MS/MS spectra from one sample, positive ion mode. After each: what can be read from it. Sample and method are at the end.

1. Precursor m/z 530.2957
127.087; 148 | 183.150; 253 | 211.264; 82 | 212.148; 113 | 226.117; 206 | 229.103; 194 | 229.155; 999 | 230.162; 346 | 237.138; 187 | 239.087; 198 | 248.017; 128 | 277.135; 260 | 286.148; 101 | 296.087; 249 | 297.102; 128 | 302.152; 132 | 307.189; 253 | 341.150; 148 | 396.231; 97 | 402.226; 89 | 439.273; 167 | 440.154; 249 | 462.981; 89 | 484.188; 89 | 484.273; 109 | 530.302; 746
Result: Ion C27H40N5O6+, likely [M+H]+ of C27H39N5O6; structure open. Likely class: Polypeptides. This scan alone may not settle the call. (p = 0.93). Elutes at 198 s.
Candidates for C27H39N5O6 [M+H]+, with the chance of each: CCC(C)C(NC(=O)C1CCCN1C(=O)C(Cc1ccccc1)NC(=O)C1CCCN1C(=O)CN)C(=O)O: 0.40 | CC(C)CC(NC(=O)C1CCCN1C(=O)C(Cc1ccccc1)NC(=O)C1CCCN1C(=O)CN)C(=O)O: 0.13 | other: 0.47

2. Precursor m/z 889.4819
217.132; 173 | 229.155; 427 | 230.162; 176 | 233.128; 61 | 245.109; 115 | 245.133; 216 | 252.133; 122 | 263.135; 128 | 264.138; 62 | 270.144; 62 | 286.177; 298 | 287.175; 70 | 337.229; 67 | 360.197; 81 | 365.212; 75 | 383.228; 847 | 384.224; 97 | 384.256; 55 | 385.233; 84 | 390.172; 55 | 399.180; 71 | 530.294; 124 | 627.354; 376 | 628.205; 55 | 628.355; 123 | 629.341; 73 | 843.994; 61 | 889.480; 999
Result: Tentatively CCC(C)C(NC(=O)C1CCCN1C(=O)CNC(=O)C1CCCN1C(=O)C(Cc1ccccc1)NC(=O)C1CCCN1C(=O)C(Cc1ccc(O)cc1)NC(=O)C(N)C(C)C)C(=O)O or a related isomer (C46H64N8O10, [M+H]+). Likely class: Carboxylic acids and derivatives. (p = 0.50). Elutes at 213 s.
Candidates for C46H64N8O10 [M+H]+, with the chance of each: CCC(C)C(NC(=O)C1CCCN1C(=O)CNC(=O)C1CCCN1C(=O)C(Cc1ccccc1)NC(=O)C1CCCN1C(=O)C(Cc1ccc(O)cc1)NC(=O)C(N)C(C)C)C(=O)O: 0.38 | other: 0.62

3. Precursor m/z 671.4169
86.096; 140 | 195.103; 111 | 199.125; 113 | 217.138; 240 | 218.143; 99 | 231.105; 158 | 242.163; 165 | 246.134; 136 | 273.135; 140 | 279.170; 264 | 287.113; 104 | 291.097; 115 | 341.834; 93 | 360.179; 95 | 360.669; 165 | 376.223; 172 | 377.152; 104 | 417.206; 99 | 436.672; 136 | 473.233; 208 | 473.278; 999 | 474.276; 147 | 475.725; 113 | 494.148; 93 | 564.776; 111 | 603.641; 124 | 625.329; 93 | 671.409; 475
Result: Tentatively CC(C)CC(NC(=O)C(Cc1ccccc1)NC(=O)C1CCCN1C(=O)C1CCCN1C(=O)C(NC(=O)C(N)C(C)C)C(C)C)C(=O)O or a related isomer (C35H54N6O7, [M+H]+). Likely class: Polypeptides. This scan alone may not settle the call. (p = 0.51). Elutes at 215 s.
Candidates for C35H54N6O7 [M+H]+, with the chance of each: CC(C)CC(NC(=O)C(Cc1ccccc1)NC(=O)C1CCCN1C(=O)C1CCCN1C(=O)C(NC(=O)C(N)C(C)C)C(C)C)C(=O)O: 0.51 | CCC(C)C(NC(=O)C(Cc1ccccc1)NC(=O)C1CCCN1C(=O)C1CCCN1C(=O)C(NC(=O)C(N)C(C)C)C(C)C)C(=O)O (in silico): 0.04 | other: 0.45

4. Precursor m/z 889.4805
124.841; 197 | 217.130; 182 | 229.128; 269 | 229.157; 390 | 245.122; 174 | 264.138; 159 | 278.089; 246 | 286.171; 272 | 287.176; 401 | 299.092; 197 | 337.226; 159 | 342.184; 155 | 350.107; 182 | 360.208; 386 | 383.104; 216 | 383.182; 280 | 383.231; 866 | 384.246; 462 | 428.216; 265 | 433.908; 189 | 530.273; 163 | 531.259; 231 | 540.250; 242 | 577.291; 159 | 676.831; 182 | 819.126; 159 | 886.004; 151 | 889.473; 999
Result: Tentatively CCC(C)C(NC(=O)C1CCCN1C(=O)CNC(=O)C1CCCN1C(=O)C(Cc1ccccc1)NC(=O)C1CCCN1C(=O)C(Cc1ccc(O)cc1)NC(=O)C(N)C(C)C)C(=O)O or a related isomer (C46H64N8O10, [M+H]+). Likely class: Carboxylic acids and derivatives. This scan alone may not settle the call. (p = 0.51). Elutes at 216 s.
Candidates for C46H64N8O10 [M+H]+, with the chance of each: CCC(C)C(NC(=O)C1CCCN1C(=O)CNC(=O)C1CCCN1C(=O)C(Cc1ccccc1)NC(=O)C1CCCN1C(=O)C(Cc1ccc(O)cc1)NC(=O)C(N)C(C)C)C(=O)O: 0.34 | other: 0.66

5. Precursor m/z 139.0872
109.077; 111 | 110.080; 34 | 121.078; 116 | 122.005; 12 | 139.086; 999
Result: Mass differences fit H2O to 121.078, CH2O to 109.077. The ion is C7H11N2O+. This scan alone may not settle the call. Elutes at 219 s.

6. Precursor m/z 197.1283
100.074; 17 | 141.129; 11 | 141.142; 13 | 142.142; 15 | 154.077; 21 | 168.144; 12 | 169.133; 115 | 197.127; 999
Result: Mass differences fit CO to 169.133. Peaks explained: 169.133 C9H17N2O+, 100.074 C5H10NO+. Ion C10H17N2O2+, likely [M+H]+ of C10H16N2O2; structure open. (p = 0.74). Elutes at 220 s.
Candidates for C10H16N2O2 [M+H]+, with the chance of each: CCCC1NC(=O)C2CCCN2C1=O: 0.12 | other: 0.88

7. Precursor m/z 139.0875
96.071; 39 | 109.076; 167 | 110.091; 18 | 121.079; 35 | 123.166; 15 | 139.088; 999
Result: Mass differences fit CH2O to 109.076. Ion C7H11N2O+, likely [M+H]+ of C7H10N2O; structure open. This scan alone may not settle the call. (p = 0.85). Elutes at 287 s.
Candidates for C7H10N2O [M+H]+, with the chance of each: 2-(3-methyloxetan-3-yl)-1H-imidazole, CC1(c2ncc[nH]2)COC1: 0.13 | 5-methyl-2-(oxiran-2-ylmethyl)-1H-imidazole, Cc1cnc(CC2CO2)[nH]1: 0.04 | (2,5-dimethylpyrimidin-4-yl)methanol, Cc1ncc(C)c(CO)n1: 0.03 | other: 0.80

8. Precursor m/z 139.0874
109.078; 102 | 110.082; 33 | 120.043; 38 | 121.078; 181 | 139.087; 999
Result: Mass differences fit H2O to 121.078, CH2O to 109.078. The ion is C7H11N2O+. This scan alone may not settle the call. Elutes at 288 s.

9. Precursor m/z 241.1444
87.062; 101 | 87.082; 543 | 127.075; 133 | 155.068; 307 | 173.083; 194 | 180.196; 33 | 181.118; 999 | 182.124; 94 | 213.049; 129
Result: Mass differences fit C5H8 to 173.083. By mass alone: 87.082 C5H11O+. Formula: undetermined. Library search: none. Elutes at 297 s.

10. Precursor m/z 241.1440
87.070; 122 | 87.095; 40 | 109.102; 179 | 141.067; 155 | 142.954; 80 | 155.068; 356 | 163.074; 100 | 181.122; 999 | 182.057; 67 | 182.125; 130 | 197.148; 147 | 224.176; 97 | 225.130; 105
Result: Mass differences fit C2H4O2 to 181.122, C5H8O4 to 109.102. By mass alone: 109.102 C8H13+. Tentative formulas, best first: C13H21O4+ (50% of fragment height). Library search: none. Elutes at 299 s.

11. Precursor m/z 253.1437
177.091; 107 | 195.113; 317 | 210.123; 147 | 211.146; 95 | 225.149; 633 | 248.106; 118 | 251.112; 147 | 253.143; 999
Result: Mass differences fit CO to 225.149. Ion C14H21O4+, likely [M+H]+ of C14H20O4; structure open. This scan alone may not settle the call. (p = 0.87). Elutes at 301 s.

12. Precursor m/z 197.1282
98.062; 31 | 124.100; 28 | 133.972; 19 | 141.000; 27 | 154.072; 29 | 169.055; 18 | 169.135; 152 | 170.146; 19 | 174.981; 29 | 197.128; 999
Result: Mass differences fit CO to 169.135. Ion formula probably C10H17N2O2+. (p = 0.51). Elutes at 305 s.

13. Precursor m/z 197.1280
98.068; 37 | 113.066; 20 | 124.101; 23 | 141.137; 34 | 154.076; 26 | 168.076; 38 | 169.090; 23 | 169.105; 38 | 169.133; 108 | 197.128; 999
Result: Mass differences fit CO to 169.133. Main product ions: 169.133 C9H17N2O+, 141.137 C8H17N2+. Ion formula probably C10H17N2O2+. Elutes at 316 s.

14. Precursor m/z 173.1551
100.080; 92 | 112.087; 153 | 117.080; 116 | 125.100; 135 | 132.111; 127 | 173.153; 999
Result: Ion formula probably C10H21O2+. This scan alone may not settle the call. Elutes at 330 s.

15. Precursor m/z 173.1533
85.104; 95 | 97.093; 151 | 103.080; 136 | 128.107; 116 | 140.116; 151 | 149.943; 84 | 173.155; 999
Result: The ion is C10H21O2+. This scan alone may not settle the call. Elutes at 331 s.

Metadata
Mass spectrometer: maXis
This injection: run type: blank
Dataset: Staphylococcus healthy skin isolates
Repository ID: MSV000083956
